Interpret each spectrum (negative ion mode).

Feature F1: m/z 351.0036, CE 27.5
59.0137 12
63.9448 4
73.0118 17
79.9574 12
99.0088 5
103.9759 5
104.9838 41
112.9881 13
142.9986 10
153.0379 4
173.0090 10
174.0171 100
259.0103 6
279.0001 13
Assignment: Fragments with one fitting formula: 142.9986 C5H3O5-, 59.0137 C2H3O2-.

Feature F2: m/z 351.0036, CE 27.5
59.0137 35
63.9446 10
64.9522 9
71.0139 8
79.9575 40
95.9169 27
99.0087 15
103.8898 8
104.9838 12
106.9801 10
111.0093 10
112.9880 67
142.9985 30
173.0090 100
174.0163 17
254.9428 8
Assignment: Fragments with one fitting formula: 142.9985 C5H3O5-, 111.0093 C5H3O3-, 99.0087 C4H3O3-, 71.0139 C3H3O2-, 59.0137 C2H3O2-.

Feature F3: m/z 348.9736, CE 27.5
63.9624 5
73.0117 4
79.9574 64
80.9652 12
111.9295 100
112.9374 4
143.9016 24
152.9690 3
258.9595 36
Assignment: Reads as inorganic or metal-containing ion. Confidence 0.80.

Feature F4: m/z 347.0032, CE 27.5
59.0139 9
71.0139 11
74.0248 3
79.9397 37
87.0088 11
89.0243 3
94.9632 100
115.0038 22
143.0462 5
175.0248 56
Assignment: Fragments with one fitting formula: 115.0038 C4H3O4-, 87.0088 C3H3O3-, 71.0139 C3H3O2-, 59.0139 C2H3O2-.

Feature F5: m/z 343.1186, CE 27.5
117.0347 7 C8H5O-
133.0296 11 C8H5O2-
134.0375 100 C8H6O2-•
135.0461 8 C8H7O2-
137.0244 4
149.0609 6 C9H9O2-
179.0350 10 C9H7O4-
193.0506 100 C10H9O4-
194.0541 7
343.1185 22 C19H19O6- (precursor)
Assignment: [M-H]- of C19H20O6; a weak lead is COc1cc(C=CC(=O)OCCc2ccc(O)c(OC)c2)ccc1O or something close to it. Class: Cinnamic acids and derivatives. Confidence 0.53.
Chance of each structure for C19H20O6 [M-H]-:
  COc1cc(C=CC(=O)OCCc2ccc(O)c(OC)c2)ccc1O, p=0.29
  COc1cc(C=CC(=O)OCCCc2ccc(O)c(O)c2)ccc1O (in silico), p=0.06
  other, p=0.65

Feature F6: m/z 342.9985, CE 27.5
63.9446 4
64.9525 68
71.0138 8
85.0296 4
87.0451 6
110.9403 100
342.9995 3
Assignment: Fragments with one fitting formula: 87.0451 C4H7O2-, 71.0138 C3H3O2-.

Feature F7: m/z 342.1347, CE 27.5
134.0375 8 C8H6O2-•
135.0453 26 C8H7O2-
147.0453 12 C9H7O2-
148.0531 73 C9H8O2-•
149.0603 6 C9H9O2-
162.0687 5
176.0355 7 C9H6NO3-
177.0434 6
178.0509 43 C9H8NO3-
179.0547 3
190.0510 21 C10H8NO3-
192.0671 3 C10H10NO3-
204.0655 2
327.1112 20 C18H17NO5-•
342.1346 100 C19H20NO5- (precursor)
Assignment: [M-H]- of C19H21NO5; best candidate, uncertain: n-feruloyl-3-methoxytyramine, COc1cc(C=CC(=O)NCCc2ccc(O)c(OC)c2)ccc1O. Class: Cinnamic acids and derivatives. Confidence 0.53.
Chance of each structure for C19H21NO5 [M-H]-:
  n-feruloyl-3-methoxytyramine, COc1cc(C=CC(=O)NCCc2ccc(O)c(OC)c2)ccc1O, p=0.53
  COc1ccc(CCNC(=O)C=Cc2ccc(O)c(O)c2)cc1OC, p=0.06
  Feruloyl O-methyldopamine, COc1ccc(CCNC(=O)C=Cc2ccc(O)c(OC)c2)cc1O, p=0.04
  COc1ccc(C=CC(=O)NCCc2ccc(O)c(OC)c2)cc1O, p=0.03
  other, p=0.34

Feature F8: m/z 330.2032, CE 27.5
73.0406 6 C2H5N2O-
79.9574 3
130.0874 100 C6H12NO2-
139.0875 4 C7H11N2O-
140.0718 5 C7H10NO2-
141.1035 3
143.1190 5 C7H15N2O-
169.0983 9 C8H13N2O2-
199.1089 9 C9H15N2O3-
199.1816 31 C11H23N2O-
256.2031 16 C13H26N3O2-
300.1929 18 C14H26N3O4-
330.2033 77 C15H28N3O5- (precursor)
Assignment: [M-H]- of C15H29N3O5; a weak lead is Ser-Leu-Ile, CCC(C)C(NC(=O)C(CC(C)C)NC(=O)C(N)CO)C(=O)O or something close to it. Class: Carboxylic acids and derivatives. Confidence 0.51.
Chance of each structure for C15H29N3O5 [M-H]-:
  Ser-Leu-Leu, CC(C)CC(NC(=O)C(CC(C)C)NC(=O)C(N)CO)C(=O)O, p=0.06
  Ser-Ile-Leu, CCC(C)C(NC(=O)C(N)CO)C(=O)NC(CC(C)C)C(=O)O, p=0.05
  Ser-Ile-Ile, CCC(C)C(NC(=O)C(NC(=O)C(N)CO)C(C)CC)C(=O)O, p=0.04
  Ser-Leu-Ile, CCC(C)C(NC(=O)C(CC(C)C)NC(=O)C(N)CO)C(=O)O, p=0.04
  other, p=0.81

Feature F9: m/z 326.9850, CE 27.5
59.0139 3
71.0139 6 C3H3O2-
73.0118 12 C3H5S-
79.9574 26
80.9652 9 HO3S-
89.0068 9 C3H5OS-
96.9602 14 HO4S-
99.0088 10 C4H3O3-
112.9374 5 HO3S2-
112.9882 27 C4HO4-
134.0475 14
142.9987 27 C5H3O5-
152.9687 100
173.0092 18 C6H5O6-
174.0171 14 C6H6O6-•
326.9850 99 C9H11O9S2- (precursor)
Assignment: Likely formula C9H12O9S2 ([M-H]-, ion C9H11O9S2-). Confidence 0.77.

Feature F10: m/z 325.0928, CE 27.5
59.0138 5 C2H3O2-
117.0347 21 C8H5O-
119.0502 5 C8H7O-
145.0295 100 C9H5O2-
146.0330 5
163.0401 9 C9H7O3-
187.0398 3
325.0924 5 C15H17O8- (precursor)
Assignment: [M-H]- of C15H18O8; a weak lead is O=C(C=Cc1ccc(O)cc1)OC1C(O)OC(CO)C(O)C1O or something close to it. Class: Cinnamic acids and derivatives. Confidence 0.52.
Chance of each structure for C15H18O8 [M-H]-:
  O=C(C=Cc1ccc(O)cc1)OC1C(O)OC(CO)C(O)C1O, p=0.22
  O=C(C=Cc1ccc(O)cc1)OC1C(CO)OC(O)C(O)C1O, p=0.03
  other, p=0.75

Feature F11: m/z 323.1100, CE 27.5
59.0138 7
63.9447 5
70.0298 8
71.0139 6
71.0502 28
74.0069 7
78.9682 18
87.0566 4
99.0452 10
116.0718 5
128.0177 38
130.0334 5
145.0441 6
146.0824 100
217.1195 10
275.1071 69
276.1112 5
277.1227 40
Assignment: Neutral losses: CH4S to 275.1071. Fragments with one fitting formula: 146.0824 C6H12NO3-, 99.0452 C5H7O2-, 71.0502 C4H7O-, 71.0139 C3H3O2-, 70.0298 C3H4NO-, 59.0138 C2H3O2-. Formula candidates: C12H23N2O4S2- (score 0.21, explains 97%).

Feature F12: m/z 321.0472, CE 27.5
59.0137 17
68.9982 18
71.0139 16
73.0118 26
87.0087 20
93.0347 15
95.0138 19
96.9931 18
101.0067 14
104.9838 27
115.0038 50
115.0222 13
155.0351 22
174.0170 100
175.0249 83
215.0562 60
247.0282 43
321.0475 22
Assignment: Formula candidates: C12H17O6S2- (score 0.90, explains 100%). The first would be C12H18O6S2 as [M-H]-. Under C12H17O6S2-: assigned ions: 247.0282 C9H11O6S-, 215.0562 C9H11O6-, 175.0249 C6H7O6-, 155.0351 C7H7O4-, 115.0222 C5H7OS-, 115.0038 C4H3O4-, 101.0067 C4H5OS-, 96.9931 C4HO3-, 95.0138 C5H3O2-, 93.0347 C6H5O-, 87.0087 C3H3O3-, 73.0118 C3H5S-, 71.0139 C3H3O2-, 68.9982 C3HO2-, 59.0137 C2H3O2-.

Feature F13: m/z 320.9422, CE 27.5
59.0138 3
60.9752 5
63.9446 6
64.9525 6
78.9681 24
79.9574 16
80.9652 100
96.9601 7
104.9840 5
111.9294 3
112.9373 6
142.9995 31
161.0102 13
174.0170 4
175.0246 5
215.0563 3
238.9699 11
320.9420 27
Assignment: Reads as inorganic or metal-containing ion. Confidence 0.80.

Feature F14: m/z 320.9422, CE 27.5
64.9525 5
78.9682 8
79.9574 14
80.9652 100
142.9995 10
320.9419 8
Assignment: Reads as inorganic or metal-containing ion. Confidence 0.80.

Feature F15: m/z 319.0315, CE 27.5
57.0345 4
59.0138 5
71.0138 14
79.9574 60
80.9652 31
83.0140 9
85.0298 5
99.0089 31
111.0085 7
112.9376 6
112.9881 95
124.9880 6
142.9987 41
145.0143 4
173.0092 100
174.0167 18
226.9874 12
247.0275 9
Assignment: Neutral losses: C6H8O6 to 142.9987. Formula candidates: C12H15O6S2- (score 0.54, explains 85%). Under C12H15O6S2-: peaks explained: 173.0092 C6H5O6-, 145.0143 C5H5O5-, 112.9881 C4HO4-, 112.9376 HO3S2-, 111.0085 C5H3O3-, 99.0089 C4H3O3-, 85.0298 C4H5O2-, 83.0140 C4H3O2-, 80.9652 HO3S-, 71.0138 C3H3O2-, 59.0138 C2H3O2-, 57.0345 C3H5O-.

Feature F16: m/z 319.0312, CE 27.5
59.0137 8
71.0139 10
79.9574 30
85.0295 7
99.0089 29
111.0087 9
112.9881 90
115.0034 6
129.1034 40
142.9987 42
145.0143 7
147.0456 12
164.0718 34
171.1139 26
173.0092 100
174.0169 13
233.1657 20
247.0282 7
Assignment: Neutral losses: C6H8O6 to 142.9987. Fragments with one fitting formula: 173.0092 C6H5O6-, 145.0143 C5H5O5-, 142.9987 C5H3O5-, 115.0034 C4H3O4-, 111.0087 C5H3O3-, 99.0089 C4H3O3-, 85.0295 C4H5O2-, 71.0139 C3H3O2-, 59.0137 C2H3O2-. Formula candidates: C12H15O6S2- (score 0.10, explains 73%).

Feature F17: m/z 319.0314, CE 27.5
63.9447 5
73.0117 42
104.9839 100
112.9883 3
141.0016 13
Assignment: Formula candidates: C12H15O6S2- (score 0.88, explains 97%). Under C12H15O6S2-: fragment formulas: 141.0016 C6H5O2S-, 73.0117 C3H5S-.

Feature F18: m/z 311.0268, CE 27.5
59.0139 3
63.9446 19
71.0138 9 C3H3O2-
78.9682 100 CH3S2-
85.0296 7 C4H5O2-
87.0451 4 C4H7O2-
99.0453 5 C5H7O2-
112.9882 7 C4HO4-
113.0245 11 C5H5O3-
115.0039 3
115.0402 3
127.0401 9 C6H7O3-
143.0350 5 C6H7O4-
171.0300 7 C7H7O5-
217.0180 4
311.0264 20 C10H15O7S2- (precursor)
Assignment: Tentative composition C10H15O7S2-. Confidence 0.51.

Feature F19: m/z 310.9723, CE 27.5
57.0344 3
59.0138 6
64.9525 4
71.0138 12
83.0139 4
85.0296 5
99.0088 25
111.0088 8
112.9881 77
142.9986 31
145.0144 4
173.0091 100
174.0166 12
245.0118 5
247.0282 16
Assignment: Fragments with one fitting formula: 142.9986 C5H3O5-, 111.0088 C5H3O3-, 99.0088 C4H3O3-, 71.0138 C3H3O2-, 59.0138 C2H3O2-. Formula candidates: C8H9O9P2- (score 0.20, explains 78%).

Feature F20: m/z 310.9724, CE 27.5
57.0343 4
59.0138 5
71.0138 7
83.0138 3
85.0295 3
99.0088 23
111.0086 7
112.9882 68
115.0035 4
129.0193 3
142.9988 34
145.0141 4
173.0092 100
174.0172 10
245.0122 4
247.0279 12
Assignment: Fragments with one fitting formula: 173.0092 C6H5O6-, 142.9988 C5H3O5-, 111.0086 C5H3O3-, 99.0088 C4H3O3-, 71.0138 C3H3O2-, 59.0138 C2H3O2-. Formula candidates: C8H9O9P2- (score 0.20, explains 89%).

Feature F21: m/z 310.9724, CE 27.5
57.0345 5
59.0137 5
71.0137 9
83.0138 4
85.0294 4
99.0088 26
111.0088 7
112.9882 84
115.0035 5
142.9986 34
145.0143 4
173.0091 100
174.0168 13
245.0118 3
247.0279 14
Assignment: Fragments with one fitting formula: 142.9986 C5H3O5-, 115.0035 C4H3O4-, 111.0088 C5H3O3-, 99.0088 C4H3O3-, 71.0137 C3H3O2-, 59.0137 C2H3O2-, 57.0345 C3H5O-. Formula candidates: C8H9O9P2- (score 0.27, explains 87%).

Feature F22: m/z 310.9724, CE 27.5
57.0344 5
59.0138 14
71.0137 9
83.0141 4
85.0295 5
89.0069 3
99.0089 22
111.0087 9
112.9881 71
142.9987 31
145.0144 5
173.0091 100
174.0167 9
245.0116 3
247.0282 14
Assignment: Fragments with one fitting formula: 145.0144 C5H5O5-, 142.9987 C5H3O5-, 111.0087 C5H3O3-, 99.0089 C4H3O3-, 85.0295 C4H5O2-, 71.0137 C3H3O2-, 59.0138 C2H3O2-. Formula candidates: C8H9O9P2- (score 0.26, explains 77%).

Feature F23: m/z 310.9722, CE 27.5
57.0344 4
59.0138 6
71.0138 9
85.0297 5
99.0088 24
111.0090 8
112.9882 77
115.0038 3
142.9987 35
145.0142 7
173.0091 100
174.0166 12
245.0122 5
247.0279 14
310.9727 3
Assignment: Fragments with one fitting formula: 145.0142 C5H5O5-, 142.9987 C5H3O5-, 111.0090 C5H3O3-, 99.0088 C4H3O3-, 71.0138 C3H3O2-, 59.0138 C2H3O2-. Formula candidates: C8H9O9P2- (score 0.12, explains 78%).

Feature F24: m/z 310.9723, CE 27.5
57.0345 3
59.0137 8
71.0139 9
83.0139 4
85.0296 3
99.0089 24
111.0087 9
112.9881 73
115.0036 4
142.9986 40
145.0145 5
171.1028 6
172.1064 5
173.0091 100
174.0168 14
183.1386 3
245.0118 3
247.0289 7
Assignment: Fragments with one fitting formula: 142.9986 C5H3O5-, 111.0087 C5H3O3-, 99.0089 C4H3O3-, 71.0139 C3H3O2-, 59.0137 C2H3O2-. Formula candidates: C8H9O9P2- (score 0.21, explains 84%).

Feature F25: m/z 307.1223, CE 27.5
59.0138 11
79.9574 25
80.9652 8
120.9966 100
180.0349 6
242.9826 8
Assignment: Fragments with one fitting formula: 59.0138 C2H3O2-. Formula candidates: C13H23O6S- (score 0.42, explains 57%).

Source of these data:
Study organism: Allium macrostemon
MS platform: Q Exactive
Project: Reference metabolome of Allium macrostemon, several tissues, redundant spectra removed
